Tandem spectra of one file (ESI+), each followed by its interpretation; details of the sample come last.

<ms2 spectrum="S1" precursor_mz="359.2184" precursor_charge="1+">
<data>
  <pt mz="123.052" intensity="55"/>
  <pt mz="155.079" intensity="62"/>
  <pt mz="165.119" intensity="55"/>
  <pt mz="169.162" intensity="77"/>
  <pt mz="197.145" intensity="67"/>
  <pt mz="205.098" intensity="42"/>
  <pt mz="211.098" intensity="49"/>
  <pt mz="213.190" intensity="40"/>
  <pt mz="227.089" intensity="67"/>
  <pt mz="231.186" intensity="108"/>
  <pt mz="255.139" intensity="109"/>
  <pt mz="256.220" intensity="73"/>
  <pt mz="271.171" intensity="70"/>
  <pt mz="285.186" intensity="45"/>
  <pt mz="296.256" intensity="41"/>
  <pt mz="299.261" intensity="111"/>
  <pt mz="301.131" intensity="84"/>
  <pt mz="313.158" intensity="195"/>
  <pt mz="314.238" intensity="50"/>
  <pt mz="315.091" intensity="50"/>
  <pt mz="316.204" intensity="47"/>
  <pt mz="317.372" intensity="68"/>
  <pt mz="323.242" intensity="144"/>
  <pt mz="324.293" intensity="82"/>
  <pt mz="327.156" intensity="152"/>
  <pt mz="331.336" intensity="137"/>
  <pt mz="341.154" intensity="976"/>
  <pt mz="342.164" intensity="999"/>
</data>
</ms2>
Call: Best ion formula, uncertain: C17H31N2O6+. Another ion of the same compound would help confirm this. Some main peaks are unassigned, so the spectrum may be mixed. Retention time: 2.3 min.

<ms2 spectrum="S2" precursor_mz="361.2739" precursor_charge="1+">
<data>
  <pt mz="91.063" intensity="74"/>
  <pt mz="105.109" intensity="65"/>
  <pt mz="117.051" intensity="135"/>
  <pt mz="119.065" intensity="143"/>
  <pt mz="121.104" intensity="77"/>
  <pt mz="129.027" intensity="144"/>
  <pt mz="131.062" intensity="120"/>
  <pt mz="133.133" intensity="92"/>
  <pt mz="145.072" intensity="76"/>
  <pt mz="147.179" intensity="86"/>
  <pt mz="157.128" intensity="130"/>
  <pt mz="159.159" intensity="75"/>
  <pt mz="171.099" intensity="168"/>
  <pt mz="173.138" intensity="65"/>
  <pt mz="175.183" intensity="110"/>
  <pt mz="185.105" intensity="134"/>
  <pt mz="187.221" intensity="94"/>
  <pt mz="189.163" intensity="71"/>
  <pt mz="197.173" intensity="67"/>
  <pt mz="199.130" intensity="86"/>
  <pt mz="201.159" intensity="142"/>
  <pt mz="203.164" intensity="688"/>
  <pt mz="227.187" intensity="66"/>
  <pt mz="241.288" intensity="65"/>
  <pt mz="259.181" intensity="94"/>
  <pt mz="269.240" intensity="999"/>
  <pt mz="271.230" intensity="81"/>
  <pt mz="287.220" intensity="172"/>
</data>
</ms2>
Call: Best ion formula, uncertain: C23H37O3+. Some main peaks are unassigned, so the spectrum may be mixed. Retention time: 6.7 min.

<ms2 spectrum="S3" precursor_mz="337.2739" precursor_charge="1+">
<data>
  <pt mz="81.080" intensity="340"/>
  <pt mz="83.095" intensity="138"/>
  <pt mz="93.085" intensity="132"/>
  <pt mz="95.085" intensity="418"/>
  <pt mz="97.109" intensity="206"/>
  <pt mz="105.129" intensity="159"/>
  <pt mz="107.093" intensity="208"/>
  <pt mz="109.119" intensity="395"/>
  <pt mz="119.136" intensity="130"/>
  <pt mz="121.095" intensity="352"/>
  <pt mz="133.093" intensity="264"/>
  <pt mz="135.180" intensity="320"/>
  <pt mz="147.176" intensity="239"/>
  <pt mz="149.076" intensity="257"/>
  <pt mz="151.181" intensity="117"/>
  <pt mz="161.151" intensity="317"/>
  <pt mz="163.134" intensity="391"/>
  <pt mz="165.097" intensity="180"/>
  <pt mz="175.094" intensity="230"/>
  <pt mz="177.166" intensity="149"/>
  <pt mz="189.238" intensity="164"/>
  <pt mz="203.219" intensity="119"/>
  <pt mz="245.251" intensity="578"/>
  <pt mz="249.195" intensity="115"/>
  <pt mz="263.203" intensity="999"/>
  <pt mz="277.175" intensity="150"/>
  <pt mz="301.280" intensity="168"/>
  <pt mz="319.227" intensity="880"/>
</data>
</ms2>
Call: Best ion formula, uncertain: C21H37O3+. Some main peaks are unassigned, so the spectrum may be mixed. Retention time: 6.9 min.

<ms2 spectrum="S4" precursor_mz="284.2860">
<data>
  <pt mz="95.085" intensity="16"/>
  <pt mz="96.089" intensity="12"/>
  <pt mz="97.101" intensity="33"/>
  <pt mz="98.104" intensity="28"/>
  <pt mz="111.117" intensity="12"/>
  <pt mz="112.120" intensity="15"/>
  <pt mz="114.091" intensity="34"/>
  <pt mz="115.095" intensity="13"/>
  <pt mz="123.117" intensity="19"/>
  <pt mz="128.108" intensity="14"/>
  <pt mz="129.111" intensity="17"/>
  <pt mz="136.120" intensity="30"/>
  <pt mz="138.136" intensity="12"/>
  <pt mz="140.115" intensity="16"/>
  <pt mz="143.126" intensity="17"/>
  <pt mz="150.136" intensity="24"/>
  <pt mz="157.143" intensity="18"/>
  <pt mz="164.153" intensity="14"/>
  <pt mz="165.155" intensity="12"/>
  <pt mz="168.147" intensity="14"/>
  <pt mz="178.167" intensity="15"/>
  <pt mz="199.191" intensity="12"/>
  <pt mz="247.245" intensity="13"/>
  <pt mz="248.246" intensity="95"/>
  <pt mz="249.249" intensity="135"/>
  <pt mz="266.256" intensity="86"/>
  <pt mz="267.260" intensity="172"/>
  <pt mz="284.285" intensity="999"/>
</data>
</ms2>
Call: Mass differences fit NH3 to 267.260, H2O + NH3 to 249.249. No formula scored well. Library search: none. Retention time: 9.6 min.

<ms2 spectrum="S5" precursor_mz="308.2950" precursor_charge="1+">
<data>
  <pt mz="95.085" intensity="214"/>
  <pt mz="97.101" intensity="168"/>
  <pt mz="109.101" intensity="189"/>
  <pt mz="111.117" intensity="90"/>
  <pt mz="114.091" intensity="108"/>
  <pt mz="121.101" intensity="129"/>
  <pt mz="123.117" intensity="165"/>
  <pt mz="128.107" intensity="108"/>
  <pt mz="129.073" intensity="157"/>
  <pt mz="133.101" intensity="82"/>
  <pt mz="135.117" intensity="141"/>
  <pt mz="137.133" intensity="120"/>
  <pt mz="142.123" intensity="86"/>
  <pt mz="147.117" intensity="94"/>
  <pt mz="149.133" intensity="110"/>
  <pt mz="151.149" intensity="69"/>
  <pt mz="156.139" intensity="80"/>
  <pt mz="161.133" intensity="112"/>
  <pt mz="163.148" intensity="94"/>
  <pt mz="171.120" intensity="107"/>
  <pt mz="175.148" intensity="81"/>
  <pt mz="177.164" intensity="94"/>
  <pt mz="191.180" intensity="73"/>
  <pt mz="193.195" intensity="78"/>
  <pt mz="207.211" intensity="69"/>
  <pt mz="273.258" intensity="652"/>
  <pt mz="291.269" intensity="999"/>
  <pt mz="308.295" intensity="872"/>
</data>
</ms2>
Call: Tentatively the lipid FA 20:2 amide (C20H37NO, [M+H]+). Retention time: 10.1 min.
Peak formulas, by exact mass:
  95.085: C7H11+
  97.101: C7H13+
  109.101: C8H13+
  111.117: C8H15+
  114.091: C6H12NO+
  121.101: C9H13+
  123.117: C9H15+
  128.107: C7H14NO+
  133.101: C10H13+
  135.117: C10H15+
  137.133: C10H17+
  142.123: C8H16NO+
  147.117: C11H15+
  149.133: C11H17+
  151.149: C11H19+
  156.139: C9H18NO+
  161.133: C12H17+
  163.148: C12H19+
  177.164: C13H21+
  191.180: C14H23+
  193.195: C14H25+
  207.211: C15H27+
  273.258: C20H33+
  291.269: C20H35O+
  308.295: precursor

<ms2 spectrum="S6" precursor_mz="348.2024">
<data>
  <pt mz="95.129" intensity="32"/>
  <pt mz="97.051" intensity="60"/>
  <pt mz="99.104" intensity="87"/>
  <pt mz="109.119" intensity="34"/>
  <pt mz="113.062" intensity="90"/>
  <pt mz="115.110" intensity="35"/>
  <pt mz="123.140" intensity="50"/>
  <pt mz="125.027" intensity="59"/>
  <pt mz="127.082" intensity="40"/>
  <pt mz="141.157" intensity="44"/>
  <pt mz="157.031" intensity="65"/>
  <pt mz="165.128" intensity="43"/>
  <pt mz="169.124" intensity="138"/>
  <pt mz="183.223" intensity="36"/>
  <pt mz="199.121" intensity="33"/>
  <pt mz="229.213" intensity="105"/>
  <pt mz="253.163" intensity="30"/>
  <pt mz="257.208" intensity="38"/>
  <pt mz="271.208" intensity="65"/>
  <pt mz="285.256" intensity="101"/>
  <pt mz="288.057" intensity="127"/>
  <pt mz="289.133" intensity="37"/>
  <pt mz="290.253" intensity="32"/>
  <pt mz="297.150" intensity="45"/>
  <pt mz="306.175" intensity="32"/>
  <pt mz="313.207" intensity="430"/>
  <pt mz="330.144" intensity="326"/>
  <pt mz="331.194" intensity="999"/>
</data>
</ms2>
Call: Best ion formula, uncertain: C16H30NO7+. A better scan would help confirm this. Some main peaks are unassigned, so the spectrum may be mixed. Retention time: 10.4 min.

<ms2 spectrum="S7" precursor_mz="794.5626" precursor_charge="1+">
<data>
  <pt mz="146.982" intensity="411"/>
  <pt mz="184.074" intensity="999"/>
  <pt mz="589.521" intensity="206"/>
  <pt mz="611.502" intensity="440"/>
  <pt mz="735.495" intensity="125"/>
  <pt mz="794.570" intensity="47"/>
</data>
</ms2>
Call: Best ion formula, uncertain: C43H82NNaO8P+. Likely class: Glycerophospholipids. Retention time: 19.9 min.
Peak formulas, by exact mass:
  146.982: C2H5NaO4P+
  589.521: C38H69O4+
  735.495: C40H73NaO8P+
  794.570: precursor

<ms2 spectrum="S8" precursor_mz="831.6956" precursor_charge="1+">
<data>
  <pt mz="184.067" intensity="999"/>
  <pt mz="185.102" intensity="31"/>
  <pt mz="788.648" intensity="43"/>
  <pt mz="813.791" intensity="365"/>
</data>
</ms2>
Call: Best ion formula, uncertain: C47H96N2O7P+. Another ion of the same compound would help confirm this. Some main peaks are unassigned, so the spectrum may be mixed. Retention time: 23.8 min.

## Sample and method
Sample origin: Homo sapiens
MS platform: LTQ Velos ETD
Method: LC-MS/MS lipidomics positive mode
Material: blood plasma
Clinical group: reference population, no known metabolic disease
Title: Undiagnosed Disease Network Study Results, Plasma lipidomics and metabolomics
